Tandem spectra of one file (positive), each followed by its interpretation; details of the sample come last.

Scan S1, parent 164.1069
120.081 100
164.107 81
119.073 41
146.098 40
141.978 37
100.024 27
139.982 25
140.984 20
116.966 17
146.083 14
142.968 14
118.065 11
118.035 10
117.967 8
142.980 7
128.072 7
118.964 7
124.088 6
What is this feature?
Likely formula C10H13NO ([M+H]+, ion C10H14NO+). tR 2.7 min.

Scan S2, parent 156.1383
72.081 100 C4H10N+ (C5H8O lost)
57.070 17 C4H9+ (C5H9NO lost)
125.002 15
115.964 6
106.992 6
73.084 5
56.965 4
97.007 4
126.955 3
55.055 2
133.975 2
53.939 2
144.966 2
74.938 2
97.991 1
133.950 1
110.071 1
116.002 1
Identity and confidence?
Likely formula C9H17NO ([M+H]+, ion C9H18NO+). Confidence 0.79. tR 2.8 min.

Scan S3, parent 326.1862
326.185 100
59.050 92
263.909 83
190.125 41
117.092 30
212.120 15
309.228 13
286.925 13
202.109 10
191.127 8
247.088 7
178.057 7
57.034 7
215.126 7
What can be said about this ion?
Fragments with one fitting formula: 59.050 C3H7O+, 57.034 C3H5O+. tR 2.8 min.

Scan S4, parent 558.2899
347.221 100 C21H31O4+
329.216 50
348.230 29 C24H30NO+
149.134 13
269.193 11
311.202 9
141.019 9 C6H5O4+
223.218 7
381.708 7
225.167 6
58.989 4
Annotation?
Best ion formula, uncertain: C27H44NO11+. Class: Steroids and steroid derivatives. Confidence 0.86. tR 3.1 min.

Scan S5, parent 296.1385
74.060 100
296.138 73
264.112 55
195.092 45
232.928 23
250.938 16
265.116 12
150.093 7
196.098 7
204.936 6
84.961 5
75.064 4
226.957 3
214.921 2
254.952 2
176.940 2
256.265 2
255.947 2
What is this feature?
Losses from the precursor: CH4O to 264.112. Fragments with one fitting formula: 74.060 C3H8NO+. Candidate ion formulas, none certain: C17H18N3O2+ 0.17. tR 3.1 min.

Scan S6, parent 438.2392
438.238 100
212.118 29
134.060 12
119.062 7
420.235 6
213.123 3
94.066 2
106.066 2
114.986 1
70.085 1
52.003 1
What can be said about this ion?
Fragments with one fitting formula: 106.066 C7H8N+, 94.066 C6H8N+. tR 3.2 min.

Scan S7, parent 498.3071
271.205 100 C19H27O+
315.230 68 C21H31O2+
253.194 66 C19H25+
375.252 62 C23H35O4+
445.258 44 C26H37O6+ (2 H2O + NH3 lost)
385.244 34 C20H35NO6+•
187.151 33
369.212 32 C19H31NO6+•
387.221 31
289.220 30
481.289 29
95.086 27 C7H11+
141.020 26
376.262 26 C23H36O4+•
309.188 26
327.199 26 C14H31O8+
357.247 25
303.162 23
Best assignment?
Best ion formula, uncertain: C26H44NO8+. Confidence 0.81. tR 3.2 min.

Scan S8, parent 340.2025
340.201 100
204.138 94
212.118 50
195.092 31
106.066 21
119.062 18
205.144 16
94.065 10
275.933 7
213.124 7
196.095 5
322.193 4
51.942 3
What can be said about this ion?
Candidate ion formulas, none certain: C20H26N3O2+ 0.53. If right, neutral C20H25N3O2, [M+H]+. Assuming C20H26N3O2+: fragment formulas: 212.118 C13H14N3+, 204.138 C13H18NO+, 195.092 C13H11N2+, 106.066 C7H8N+, 94.065 C6H8N+. tR 3.2 min.

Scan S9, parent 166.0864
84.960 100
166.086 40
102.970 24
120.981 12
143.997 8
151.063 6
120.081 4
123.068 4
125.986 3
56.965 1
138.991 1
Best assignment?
Composition C9H12NO2+; not identified further. Some main peaks are unassigned, so the spectrum may be mixed. tR 3.3 min.

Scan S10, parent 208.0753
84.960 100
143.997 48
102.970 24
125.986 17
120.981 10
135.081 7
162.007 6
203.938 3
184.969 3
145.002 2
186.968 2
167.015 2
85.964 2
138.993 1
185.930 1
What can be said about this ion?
Probably not a sample metabolite as such: calcium adduct ion, CaC8H17O2Na+. Confidence 0.73. tR 3.4 min.

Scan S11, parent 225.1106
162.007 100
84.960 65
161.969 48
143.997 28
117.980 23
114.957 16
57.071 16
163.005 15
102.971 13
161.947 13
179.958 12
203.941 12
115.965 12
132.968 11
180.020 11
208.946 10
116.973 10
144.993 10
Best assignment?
Best ion formula, uncertain: C10H18NaO4+. This ion alone may not settle the call. Some main peaks are unassigned, so the spectrum may be mixed. tR 3.5 min.

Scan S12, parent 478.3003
380.331 100 C27H42N+ (H2O4S lost)
478.299 67 C27H44NO4S+ precursor
398.344 48 C27H44NO+ (SO3 lost)
381.341 34 C27H43N+•
133.066 11
81.070 11 C6H9+
113.972 6
70.060 6
88.907 6
95.993 6
108.977 5
Best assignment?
Best ion formula, uncertain: C27H44NO4S+. Class: Steroids and steroid derivatives. Confidence 0.63. tR 3.5 min.

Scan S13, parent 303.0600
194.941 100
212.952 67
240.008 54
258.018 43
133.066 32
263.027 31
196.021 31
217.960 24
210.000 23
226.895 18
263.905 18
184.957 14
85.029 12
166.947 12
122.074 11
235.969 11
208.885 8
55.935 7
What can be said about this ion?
Likely inorganic or metal-containing ion. Confidence 0.80. tR 3.5 min.

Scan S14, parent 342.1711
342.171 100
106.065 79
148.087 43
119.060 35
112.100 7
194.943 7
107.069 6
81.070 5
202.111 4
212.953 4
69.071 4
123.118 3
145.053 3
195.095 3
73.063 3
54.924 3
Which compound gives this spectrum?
Fragments with one fitting formula: 119.060 C7H7N2+, 106.065 C7H8N+, 81.070 C6H9+, 69.071 C5H9+. tR 3.6 min.

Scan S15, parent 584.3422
355.262 100 C24H35O2+
356.269 46 C24H36O2+•
81.071 36 C6H9+
373.275 11 C24H37O3+
337.253 9
145.102 8 C11H13+
125.157 8
461.835 8
104.108 8
133.102 7 C10H13+
105.071 7 C8H9+
68.075 7
69.013 6
62.982 5
What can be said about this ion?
Likely formula C30H46O10 ([M+NH4]+, ion C30H50NO10+). Class: Steroids and steroid derivatives. Confidence 0.71. tR 3.6 min.

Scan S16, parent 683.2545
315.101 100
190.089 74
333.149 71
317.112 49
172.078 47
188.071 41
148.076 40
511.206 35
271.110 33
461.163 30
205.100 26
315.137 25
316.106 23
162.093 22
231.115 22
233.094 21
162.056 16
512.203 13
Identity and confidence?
No annotation. tR 3.6 min.

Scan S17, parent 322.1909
322.191 100 C20H24N3O+ precursor
100.112 58 C6H14N+
195.092 20 C13H11N2+
101.115 5
196.095 3
83.086 2
Identity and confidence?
Best ion formula, uncertain: C20H24N3O+. Confidence 0.74. tR 3.7 min.

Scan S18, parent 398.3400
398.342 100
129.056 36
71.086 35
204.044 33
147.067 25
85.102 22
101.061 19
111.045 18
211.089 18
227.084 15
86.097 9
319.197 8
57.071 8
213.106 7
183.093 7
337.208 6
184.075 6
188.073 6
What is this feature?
Fragments with one fitting formula: 101.061 C5H9O2+, 86.097 C5H12N+, 85.102 C6H13+, 71.086 C5H11+, 57.071 C4H9+. tR 3.7 min.

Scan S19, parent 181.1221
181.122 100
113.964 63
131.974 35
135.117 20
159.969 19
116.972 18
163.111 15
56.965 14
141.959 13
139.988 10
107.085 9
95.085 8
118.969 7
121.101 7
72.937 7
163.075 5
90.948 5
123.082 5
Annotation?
Composition C11H17O2+; not identified further. Possibly formed in the source. Some main peaks are unassigned, so the spectrum may be mixed. tR 3.7 min.

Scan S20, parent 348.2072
348.207 100 C22H26N3O+ precursor
249.125 10 C16H15N3+•
173.117 7
248.118 5 C16H14N3+
233.190 5
250.132 4
109.101 3 C8H13+
155.107 3
233.110 2
81.070 2 C6H9+
277.215 2
195.141 2
67.055 1 C5H7+
125.097 1
189.114 1 C12H15NO+•
213.151 1 C15H19N+•
83.086 1 C6H11+
123.117 1 C9H15+
Which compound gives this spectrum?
Best ion formula, uncertain: C22H26N3O+. This ion alone may not settle the call. Confidence 0.53. tR 3.8 min.

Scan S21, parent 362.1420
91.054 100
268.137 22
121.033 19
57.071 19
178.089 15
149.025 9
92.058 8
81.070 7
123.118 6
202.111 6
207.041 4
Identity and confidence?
Fragments with one fitting formula: 123.118 C9H15+, 91.054 C7H7+, 81.070 C6H9+, 57.071 C4H9+. tR 3.8 min.

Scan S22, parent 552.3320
184.073 100 C5H15NO4P+
104.107 55 C5H14NO+
86.096 17 C5H12N+
185.079 6
534.331 6
125.001 6
552.334 4 C26H51NO9P+ precursor
89.060 3
60.081 2
81.070 2
105.111 2
59.050 2
55.055 1
99.988 1
158.963 1
271.773 1
73.029 1
258.083 1
Best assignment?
A weak lead: LPC 18:2;O2, C26H50NO9P, [M+H]+. Confidence 0.90. tR 3.8 min.

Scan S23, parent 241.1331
91.054 100 C7H7+
241.133 32 C15H17N2O+ precursor
120.081 19 C8H10N+
92.058 7
217.962 4
181.104 4
163.088 4
194.946 4
106.066 2
121.085 2
142.160 1
181.088 1
81.070 1
233.921 1
What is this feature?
Tentatively 1,3-Dibenzylurea, O=C(NCc1ccccc1)NCc1ccccc1 (C15H16N2O, [M+H]+). Class: Benzene and substituted derivatives. Confidence 0.52. tR 3.8 min.
Possible structures for C15H16N2O [M+H]+ (probability): 52% 1,3-Dibenzylurea, O=C(NCc1ccccc1)NCc1ccccc1; 48% something else

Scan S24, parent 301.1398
301.141 100 C13H21N2O6+ precursor
130.051 38 C8H6N2+•
237.910 18
283.245 16
123.118 14 C9H15+
81.070 14 C6H9+
95.086 12 C7H11+
161.098 11
109.102 11
112.100 10
107.086 9 C8H11+
147.061 9
147.118 8 C11H15+
50.911 5
What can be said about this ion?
Best ion formula, uncertain: C13H21N2O6+. This spectrum alone may not be enough to confirm it. Confidence 0.76. tR 3.8 min.

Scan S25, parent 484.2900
255.210 100 C19H27+
273.220 65 C19H29O+
141.018 25 C6H5O4+
256.213 23
274.223 20
291.236 14
215.182 12
199.151 9
145.103 9
255.186 5
431.249 4
159.118 4
173.134 4
107.086 4
213.165 4
95.086 3
412.291 3
135.118 3
Identity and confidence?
Likely Androsterone glucuronide, CC12CCC3C(CCC4CC(OC5OC(C(=O)O)C(O)C(O)C5O)CCC43C)C1CCC2=O or a close isomer (C25H38O8, [M+NH4]+). Class: Steroids and steroid derivatives. Confidence 0.74. tR 3.9 min.
Possible structures for C25H38O8 [M+NH4]+ (probability): 74% Androsterone glucuronide, CC12CCC3C(CCC4CC(OC5OC(C(=O)O)C(O)C(O)C5O)CCC43C)C1CCC2=O; 5% 5alpha-dihydrotestosterone 17-O-(beta-glucuronate), CC12CCC(=O)CC1CCC1C2CCC2(C)C(OC3OC(C(=O)O)C(O)C(O)C3O)CCC12; 21% something else

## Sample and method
Sample origin: Homo sapiens
Acquired on: Q Exactive
Preparation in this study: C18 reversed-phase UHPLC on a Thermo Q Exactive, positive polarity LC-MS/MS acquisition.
Material: blood plasma
Method: C18 RP-UHPLC, positive mode, Q Exactive
Data set: ONR HumanStudy
Keywords: Sleep
